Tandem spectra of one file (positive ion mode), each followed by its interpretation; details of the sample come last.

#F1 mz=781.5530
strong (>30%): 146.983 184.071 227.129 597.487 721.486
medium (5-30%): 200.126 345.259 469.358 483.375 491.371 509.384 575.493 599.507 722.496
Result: Ion formula probably C42H80NNaO8P+. The selected precursor is its M+1 isotope peak. Confidence 0.79. Retention 714 s.

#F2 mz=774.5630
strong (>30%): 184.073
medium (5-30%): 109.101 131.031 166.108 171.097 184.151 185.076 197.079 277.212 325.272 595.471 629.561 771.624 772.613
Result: Ion formula probably C42H81NO9P+. Likely class: Glycerophospholipids. Confidence 0.77. Retention 679 s.

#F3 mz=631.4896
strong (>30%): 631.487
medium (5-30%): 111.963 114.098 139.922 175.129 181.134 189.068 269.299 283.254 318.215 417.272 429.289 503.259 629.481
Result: Ion formula probably C39H67O6+. This scan alone may not settle the call. Retention 697 s.

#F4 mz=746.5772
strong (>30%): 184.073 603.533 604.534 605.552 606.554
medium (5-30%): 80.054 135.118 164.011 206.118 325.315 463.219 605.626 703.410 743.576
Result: Losses from the precursor: C2H8NO4P to 605.552. Fragments with one fitting formula: 135.118 C10H15+. No formula scored well. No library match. Retention 692 s.

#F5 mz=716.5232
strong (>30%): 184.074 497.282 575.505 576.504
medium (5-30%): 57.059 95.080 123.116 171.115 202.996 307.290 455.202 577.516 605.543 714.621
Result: Losses from the precursor: C2H8NO4P to 575.505. Ion formula probably C39H75NO8P+. Likely class: Glycerophospholipids. Confidence 0.84. Retention 673 s.

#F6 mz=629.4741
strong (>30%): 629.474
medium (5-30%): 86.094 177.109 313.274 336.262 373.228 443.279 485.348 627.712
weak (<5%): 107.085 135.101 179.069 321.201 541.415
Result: Ion formula probably C37H66NaO6+. Another ion of the same compound would help confirm this. Retention 672 s.

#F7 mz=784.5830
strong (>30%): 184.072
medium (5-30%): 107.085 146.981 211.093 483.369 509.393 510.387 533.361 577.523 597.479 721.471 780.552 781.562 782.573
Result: Probably PC 36:3, C44H82NO8P, as [M+H]+. Confidence 0.82. Retention 713 s.

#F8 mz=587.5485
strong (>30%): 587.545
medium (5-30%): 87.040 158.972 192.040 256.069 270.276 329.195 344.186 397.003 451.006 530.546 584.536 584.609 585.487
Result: Composition C36H72N2NaO2+; not identified further. Another ion of the same compound would help confirm this. Some main peaks are unassigned, so the spectrum may be mixed. Retention 687 s.

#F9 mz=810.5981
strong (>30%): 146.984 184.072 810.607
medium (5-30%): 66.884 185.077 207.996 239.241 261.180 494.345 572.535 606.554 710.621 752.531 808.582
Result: Likely formula C46H84NO8P ([M+H]+, ion C46H85NO8P+). Likely class: Glycerophospholipids. Confidence 0.75. Retention 706 s.

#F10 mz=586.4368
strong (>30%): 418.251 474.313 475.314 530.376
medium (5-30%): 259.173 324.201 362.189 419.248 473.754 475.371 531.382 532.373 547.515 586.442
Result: Losses from the precursor: C4H8 to 530.376. Ion formula probably C38H56N3O2+. This scan alone may not settle the call. Confidence 0.73. Retention 706 s.

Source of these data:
Organism listed for the study: Homo sapiens
Mass spectrometer: maXis
Preparation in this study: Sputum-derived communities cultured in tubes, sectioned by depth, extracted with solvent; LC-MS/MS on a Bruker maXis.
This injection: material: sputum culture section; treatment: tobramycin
Dataset: 3D WinCF Tubes
MassIVE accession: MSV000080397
